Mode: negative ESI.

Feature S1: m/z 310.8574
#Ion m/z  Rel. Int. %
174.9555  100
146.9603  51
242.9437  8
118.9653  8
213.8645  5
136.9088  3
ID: Likely inorganic or metal-containing ion. Confidence 0.80. The spectrum may be mixed. Retention 12.0 min. Collision energy 40.

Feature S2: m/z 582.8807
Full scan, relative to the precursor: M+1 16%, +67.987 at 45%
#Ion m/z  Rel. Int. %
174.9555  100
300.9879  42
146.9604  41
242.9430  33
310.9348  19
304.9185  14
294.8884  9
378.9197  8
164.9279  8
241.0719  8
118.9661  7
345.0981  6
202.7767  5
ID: Likely inorganic or metal-containing ion. Confidence 0.80. Retention 12.0 min. Collision energy 40.

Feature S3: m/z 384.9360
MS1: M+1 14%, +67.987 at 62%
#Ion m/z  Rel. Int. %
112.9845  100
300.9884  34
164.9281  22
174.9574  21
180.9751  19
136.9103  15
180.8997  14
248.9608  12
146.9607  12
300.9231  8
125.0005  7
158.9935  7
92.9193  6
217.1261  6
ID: Likely inorganic or metal-containing ion. Confidence 0.80. Retention 12.0 min. Collision energy 40.

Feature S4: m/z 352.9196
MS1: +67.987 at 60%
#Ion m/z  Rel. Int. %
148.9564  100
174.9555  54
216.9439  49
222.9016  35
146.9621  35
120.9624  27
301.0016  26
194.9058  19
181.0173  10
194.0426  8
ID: Likely inorganic or metal-containing ion. Confidence 0.80. Retention 12.0 min. Collision energy 40.

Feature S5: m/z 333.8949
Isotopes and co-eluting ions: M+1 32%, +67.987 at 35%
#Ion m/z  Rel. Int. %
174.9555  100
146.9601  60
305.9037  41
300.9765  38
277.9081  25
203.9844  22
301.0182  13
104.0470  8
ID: Likely inorganic or metal-containing ion. Confidence 0.80. Retention 12.0 min. Collision energy 40.

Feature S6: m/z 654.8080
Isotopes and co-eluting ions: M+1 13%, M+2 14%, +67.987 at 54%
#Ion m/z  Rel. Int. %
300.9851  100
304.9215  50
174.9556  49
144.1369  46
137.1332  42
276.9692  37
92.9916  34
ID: Likely inorganic or metal-containing ion. Confidence 0.65. Retention 12.0 min. Collision energy 40.

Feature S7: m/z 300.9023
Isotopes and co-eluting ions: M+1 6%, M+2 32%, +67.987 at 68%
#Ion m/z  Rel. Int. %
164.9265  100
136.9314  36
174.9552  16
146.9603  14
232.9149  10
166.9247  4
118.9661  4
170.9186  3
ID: Likely inorganic or metal-containing ion. Confidence 0.80. Retention 12.0 min. Collision energy 40.

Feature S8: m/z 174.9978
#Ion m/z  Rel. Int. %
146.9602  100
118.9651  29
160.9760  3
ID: Likely inorganic or metal-containing ion. This scan alone may not settle the call. Confidence 0.67. The spectrum may be mixed. Retention 12.0 min. Collision energy 40.

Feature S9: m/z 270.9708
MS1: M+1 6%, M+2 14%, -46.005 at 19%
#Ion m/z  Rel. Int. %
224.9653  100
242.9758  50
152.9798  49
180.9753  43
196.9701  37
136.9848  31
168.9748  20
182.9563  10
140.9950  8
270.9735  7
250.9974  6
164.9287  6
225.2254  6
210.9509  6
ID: Likely inorganic or metal-containing ion. Confidence 0.80. Retention 12.0 min. Collision energy 40.

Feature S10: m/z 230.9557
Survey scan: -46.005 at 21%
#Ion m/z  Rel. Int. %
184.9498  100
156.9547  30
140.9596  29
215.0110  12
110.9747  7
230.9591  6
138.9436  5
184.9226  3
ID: Likely inorganic or metal-containing ion. Confidence 0.80. Retention 12.0 min. Collision energy 40.

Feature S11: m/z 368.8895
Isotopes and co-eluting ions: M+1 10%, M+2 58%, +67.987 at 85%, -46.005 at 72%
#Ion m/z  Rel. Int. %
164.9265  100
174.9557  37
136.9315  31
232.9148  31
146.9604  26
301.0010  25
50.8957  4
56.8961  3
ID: Likely inorganic or metal-containing ion. Confidence 0.80. Retention 12.0 min. Collision energy 40.

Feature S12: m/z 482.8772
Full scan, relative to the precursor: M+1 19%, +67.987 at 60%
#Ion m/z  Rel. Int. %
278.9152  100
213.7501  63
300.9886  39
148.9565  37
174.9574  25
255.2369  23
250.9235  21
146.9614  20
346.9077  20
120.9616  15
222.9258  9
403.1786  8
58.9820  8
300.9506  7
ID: Likely inorganic or metal-containing ion. Confidence 0.80. Retention 12.0 min. Collision energy 40.

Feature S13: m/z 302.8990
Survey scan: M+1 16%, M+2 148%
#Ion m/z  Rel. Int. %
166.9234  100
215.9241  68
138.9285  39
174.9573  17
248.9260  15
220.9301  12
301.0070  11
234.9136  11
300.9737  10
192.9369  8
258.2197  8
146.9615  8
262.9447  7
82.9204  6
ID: Likely inorganic or metal-containing ion. Confidence 0.65. Retention 12.0 min. Collision energy 40.

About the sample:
Organism: Triticum aestivum
MS platform: Thermo Q Exactive HF-X Orbitrap
Method: negative polarity, C18
Material: grain
Strain: Zhengmai 7698
Extract: 80% methanol
Sample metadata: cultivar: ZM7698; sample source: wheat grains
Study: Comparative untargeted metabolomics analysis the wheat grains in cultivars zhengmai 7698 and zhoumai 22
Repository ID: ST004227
